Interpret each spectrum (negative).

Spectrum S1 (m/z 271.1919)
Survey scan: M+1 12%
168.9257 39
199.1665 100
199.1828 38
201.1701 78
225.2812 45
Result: Best ion formula, uncertain: C15H27O4-. Some main peaks are unassigned, so the spectrum may be mixed. It comes off at 103 s. Energy setting: 20.

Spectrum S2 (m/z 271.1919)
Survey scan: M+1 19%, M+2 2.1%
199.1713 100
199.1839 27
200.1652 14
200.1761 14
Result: C15H27O4-; most likely C15H28O4 as [M-H]-. No structure assigned. This scan alone may not settle the call. It comes off at 104 s. Energy setting: 20.
Possible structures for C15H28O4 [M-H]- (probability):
  3-dodecanoyloxypropanoic acid, CCCCCCCCCCCC(=O)OCCC(=O)O 19%
  2-dodecanoyloxypropanoic acid, CCCCCCCCCCCC(=O)OC(C)C(=O)O 4%
  something else 77%

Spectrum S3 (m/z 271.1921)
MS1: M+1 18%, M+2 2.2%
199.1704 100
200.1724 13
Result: C15H27O4-; most likely C15H28O4 as [M-H]-. No structure assigned. It comes off at 104 s. Energy setting: 20.

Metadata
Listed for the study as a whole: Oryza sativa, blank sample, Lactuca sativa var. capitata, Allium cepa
Acquired on: Waters Xevo G2 Q-Tof
Sample metadata: tissue: leaf, stem; organism: Lactuca sativa var. crispa; cultivar: Summer ruge; growth med: soil (promix and vermiculite)
Title: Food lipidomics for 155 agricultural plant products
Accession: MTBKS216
